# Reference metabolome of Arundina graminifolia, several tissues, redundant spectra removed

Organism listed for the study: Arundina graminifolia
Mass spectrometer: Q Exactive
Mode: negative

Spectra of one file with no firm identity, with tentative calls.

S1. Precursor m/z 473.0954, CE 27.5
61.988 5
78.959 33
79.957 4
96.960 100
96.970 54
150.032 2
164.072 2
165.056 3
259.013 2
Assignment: Reads as inorganic or metal-containing ion. (p = 0.80)

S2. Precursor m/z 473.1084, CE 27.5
59.014 64 C2H3O2-
61.988 12
71.014 11 C3H3O2-
117.035 35 C8H5O-
161.025 22 C9H5O3-
163.003 9
215.035 14 C12H7O4-
269.045 40 C15H9O5-
281.046 40 C16H9O5- loss of C7H12O6
283.061 20 C16H11O5- loss of C7H10O6
293.045 55 C17H9O5- loss of C6H12O6
295.061 22
297.040 11
309.041 12 C17H9O6- loss of C6H12O5
311.056 36
323.056 56
349.072 11 C20H13O6- loss of C3H8O5
353.066 13
377.066 17
413.088 69 C21H17O9- loss of C2H4O2
431.098 12
473.109 100 precursor
Assignment: Tentative composition C23H21O11-. (p = 0.63)

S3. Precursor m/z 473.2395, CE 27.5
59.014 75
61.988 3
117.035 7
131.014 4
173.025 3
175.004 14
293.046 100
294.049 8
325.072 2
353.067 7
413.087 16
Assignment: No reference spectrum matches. No confident formula. By mass alone: 117.035 C8H5O-, 59.014 C2H3O2-.

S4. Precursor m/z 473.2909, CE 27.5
105.035 4
132.022 8
133.030 17 C8H5O2-
134.038 13 C8H6O2-•
135.045 5 C8H7O2-
137.024 4
148.053 5
160.017 44
161.025 8 C9H5O3-
161.060 3
175.040 100 C10H7O3-
176.044 4
193.050 7 C10H9O4-
233.082 2
247.097 2
297.244 11 C18H33O3- loss of C10H8O3
343.191 3
441.265 5 C27H37O5- loss of CH4O
473.290 66 precursor
Assignment: [M-H]- of C28H42O6; a weak lead is COc1cc(C=CC(=O)OCCCCCCCCC=CCCCCCCCC(=O)O)ccc1O or something close to it. Class: Cinnamic acids and derivatives. (p = 0.53).
Chance of each structure for C28H42O6 [M-H]-: COc1cc(C=CC(=O)OCCCCCCCCC=CCCCCCCCC(=O)O)ccc1O (0.53); COC(=O)C=CCCCCCCCCCCCCCCOC(=O)C=Cc1ccc(O)c(OC)c1 (0.10); not listed (0.37)

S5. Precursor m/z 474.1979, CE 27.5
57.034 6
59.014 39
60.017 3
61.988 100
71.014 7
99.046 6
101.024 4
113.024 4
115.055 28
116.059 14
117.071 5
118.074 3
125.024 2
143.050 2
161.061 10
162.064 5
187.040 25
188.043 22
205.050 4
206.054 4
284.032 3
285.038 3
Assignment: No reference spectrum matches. No confident formula. By mass alone: 117.071 C9H9-, 115.055 C9H7-, 99.046 C5H7O2-, 71.014 C3H3O2-, 59.014 C2H3O2-, 57.034 C3H5O-.

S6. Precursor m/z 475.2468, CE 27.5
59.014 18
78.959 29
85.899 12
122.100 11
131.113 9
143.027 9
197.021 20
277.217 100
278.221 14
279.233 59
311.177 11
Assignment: Tentative composition C23H40O8P-.

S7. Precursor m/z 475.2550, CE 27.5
57.034 16 C3H5O-
59.014 100 C2H3O2-
61.988 5
71.014 17 C3H3O2-
85.029 4 C4H5O2-
89.024 14 C3H5O3-
93.035 7 C6H5O-
99.045 12 C5H7O2-
101.025 11 C4H5O3-
113.024 9 C5H5O3-
119.036 6 C4H7O4-
119.050 31 C8H7O-
125.025 7 C6H5O3-
131.014 12
161.046 7 C6H9O5-
166.051 6
175.004 43
179.056 4 C6H11O6-
295.061 56
296.064 5
415.104 4
415.233 6
Assignment: Likely formula C21H36O8 ([M+CH3COO]-, ion C23H39O10-). (p = 0.72)

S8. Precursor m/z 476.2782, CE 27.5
78.959 100 O3P-
96.970 8 H2O4P-
152.996 16 C3H6O5P-
171.006 18 C3H8O6P-
476.278 54 precursor
Assignment: Likely GP-NAE 18:2, CCCCCC=CCC=CCCCCCCCC(=O)NCCOP(=O)(O)OCC(O)CO or a close isomer (C23H44NO7P, [M-H]-). Class: Glycerophospholipids. (p = 0.78).
Chance of each structure for C23H44NO7P [M-H]-: GP-NAE 18:2, CCCCCC=CCC=CCCCCCCCC(=O)NCCOP(=O)(O)OCC(O)CO (0.78); not listed (0.22)

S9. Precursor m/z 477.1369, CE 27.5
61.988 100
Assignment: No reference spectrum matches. Tentative formulas, best first: C18H25N2O13- 0.66.

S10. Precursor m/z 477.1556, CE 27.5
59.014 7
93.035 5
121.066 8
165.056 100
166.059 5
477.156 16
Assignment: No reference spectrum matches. No confident formula. By mass alone: 121.066 C8H9O-, 93.035 C6H5O-, 59.014 C2H3O2-.

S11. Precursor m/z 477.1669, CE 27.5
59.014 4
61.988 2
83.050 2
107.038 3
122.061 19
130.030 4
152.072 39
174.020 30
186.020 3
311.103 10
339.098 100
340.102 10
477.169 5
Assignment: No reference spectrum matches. Tentative formulas, best first: C26H25N2O7- 0.73. If right, neutral C26H26N2O7, [M-H]-. If C26H25N2O7-: assigned ions: 339.098 C18H15N2O5-, 152.072 C8H10NO2-, 122.061 C7H8NO-.

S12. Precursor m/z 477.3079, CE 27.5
55.019 1 C3H3O-
59.014 9 C2H3O2-
71.014 8 C3H3O2-
73.030 2 C3H5O2-
83.014 2 C4H3O2-
85.030 4 C4H5O2-
87.009 1 C3H3O3-
89.024 4 C3H5O3-
101.024 4 C4H5O3-
111.009 1 C5H3O3-
113.025 2 C5H5O3-
242.053 1
258.079 1
271.098 1
272.101 1
273.104 2
297.243 3 C18H33O3- loss of C6H12O6
313.238 1 C18H33O4- loss of C6H12O5
315.254 20
316.259 2
459.295 3
477.307 100 precursor
Assignment: Likely formula C24H46O9 ([M-H]-, ion C24H45O9-). Class: Fatty Acyls. (p = 0.99).
Chance of each structure for C24H46O9 [M-H]-: CCCCCCCCC(OC1OC(CO)C(O)C(O)C1O)C(O)CCCCCCCC(=O)O (in silico) (0.08); CCCCCCCCC(O)C(CCCCCCCC(=O)O)OC1OC(CO)C(O)C(O)C1O (in silico) (0.07); not listed (0.85)

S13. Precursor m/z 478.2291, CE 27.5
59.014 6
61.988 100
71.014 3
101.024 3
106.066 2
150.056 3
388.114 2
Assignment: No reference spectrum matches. Tentative formulas, best first: C21H36NO11- 0.90. By mass alone: 59.014 C2H3O2-.

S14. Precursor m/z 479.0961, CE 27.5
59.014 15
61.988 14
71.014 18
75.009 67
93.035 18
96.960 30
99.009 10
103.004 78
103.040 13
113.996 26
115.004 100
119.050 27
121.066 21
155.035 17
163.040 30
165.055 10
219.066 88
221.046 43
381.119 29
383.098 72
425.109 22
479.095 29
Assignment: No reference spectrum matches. No confident formula. Precursor loses H3PO4 to 381.119. By mass alone: 121.066 C8H9O-, 119.050 C8H7O-, 115.004 C4H3O4-, 103.040 C4H7O3-, 103.004 C3H3O4-, 99.009 C4H3O3-, 93.035 C6H5O-, 75.009 C2H3O3-, 71.014 C3H3O2-, 59.014 C2H3O2-. Often a marker: 93.035 (phenolate); isomers are possible.

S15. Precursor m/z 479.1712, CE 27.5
149.025 10 C8H5O3-
151.040 5 C8H7O3-
161.024 19 C9H5O3-
164.048 17 C9H8O3-•
176.048 18 C10H8O3-•
177.019 9 C9H5O4-
179.035 34 C9H7O4-
179.071 34 C10H11O3-
191.071 15 C11H11O3-
192.043 10 C10H8O4-•
194.058 35 C10H10O4-•
207.067 13 C11H11O4-
209.082 100 C11H13O4-
212.048 7
213.056 36 C13H9O3-
240.043 8
241.050 43
255.066 38 C15H11O4-
256.074 66 C15H12O4-•
257.078 5
270.090 11 C16H14O4-•
271.098 49 C16H15O4-
Assignment: Likely formula C27H28O8 ([M-H]-, ion C27H27O8-). (p = 0.78).
Chance of each structure for C27H28O8 [M-H]-: COc1cc(C=Cc2ccc3c(c2)OC(c2cc(OC)c(O)c(OC)c2)C(CO)O3)cc(OC)c1 (0.21); not listed (0.79)

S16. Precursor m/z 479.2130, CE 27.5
59.014 12 C2H3O2-
60.993 14 CHO3-
61.988 13
71.014 6 C3H3O2-
85.029 3
87.009 5 C3H3O3-
88.004 3
88.988 100 C2HO4-
89.024 45 C3H5O3-
101.025 5 C4H5O3-
111.009 4
115.004 5 C4H3O4-
125.024 5 C6H5O3-
139.004 4
165.990 3
175.025 12 C6H7O6-
243.029 4
271.024 15
287.020 11
289.072 4
316.022 16
317.030 10
Assignment: Tentative composition C21H35O12-. (p = 0.51)

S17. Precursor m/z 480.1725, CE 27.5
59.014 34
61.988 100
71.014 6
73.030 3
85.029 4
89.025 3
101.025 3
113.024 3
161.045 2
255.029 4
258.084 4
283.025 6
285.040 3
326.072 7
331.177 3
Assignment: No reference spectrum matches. No confident formula. By mass alone: 71.014 C3H3O2-, 59.014 C2H3O2-.

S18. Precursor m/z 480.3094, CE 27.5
78.959 18 O3P-
152.996 2
168.043 3
224.069 8 C7H15NO5P-
255.233 100 C16H31O2-
256.236 8
480.309 21 precursor
Assignment: Likely formula C23H48NO7P ([M-H]-, ion C23H47NO7P-). Class: Glycerophospholipids. (p = 0.99).
Chance of each structure for C23H48NO7P [M-H]-: CCCCCCCCCCCCCCCC(=O)OCC(O)COP(=O)(O)OCCN(C)C (0.30); not listed (0.70)

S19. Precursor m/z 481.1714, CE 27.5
59.014 100 C2H3O2-
61.988 14
71.014 4 C3H3O2-
75.009 2
89.025 4
101.024 3
150.032 3
165.019 2
165.056 4
195.066 9 C10H11O4-
225.077 2
283.024 3
373.130 2
Assignment: Tentative composition C23H29O11-. (p = 0.81)

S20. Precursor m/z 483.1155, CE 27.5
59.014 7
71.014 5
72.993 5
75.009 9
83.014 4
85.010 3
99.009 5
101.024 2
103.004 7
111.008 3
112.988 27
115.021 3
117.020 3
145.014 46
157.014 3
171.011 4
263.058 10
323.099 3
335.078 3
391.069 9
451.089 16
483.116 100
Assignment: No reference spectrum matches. No confident formula. Precursor loses CH4O to 451.089. By mass alone: 117.020 C4H5O4-, 103.004 C3H3O4-, 101.024 C4H5O3-, 99.009 C4H3O3-, 83.014 C4H3O2-, 75.009 C2H3O3-, 72.993 C2HO3-, 71.014 C3H3O2-, 59.014 C2H3O2-.

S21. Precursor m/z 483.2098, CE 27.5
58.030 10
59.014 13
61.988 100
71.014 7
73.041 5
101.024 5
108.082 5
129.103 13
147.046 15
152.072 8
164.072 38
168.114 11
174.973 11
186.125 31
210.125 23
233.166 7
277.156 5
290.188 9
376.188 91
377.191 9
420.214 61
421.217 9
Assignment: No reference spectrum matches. Tentative formulas, best first: C21H31N4O9- 0.22. By mass alone: 168.114 C8H14N3O-, 152.072 C8H10NO2-, 129.103 C6H13N2O-, 108.082 C7H10N-, 101.024 C4H5O3-, 71.014 C3H3O2-, 59.014 C2H3O2-, 58.030 C2H4NO-.

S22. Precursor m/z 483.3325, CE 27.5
59.014 100 C2H3O2-
78.959 10
152.996 13
159.029 9
199.079 7
255.233 96 C16H31O2-
341.306 20
396.092 7
Assignment: Tentative composition C27H47O7-. (p = 0.84)
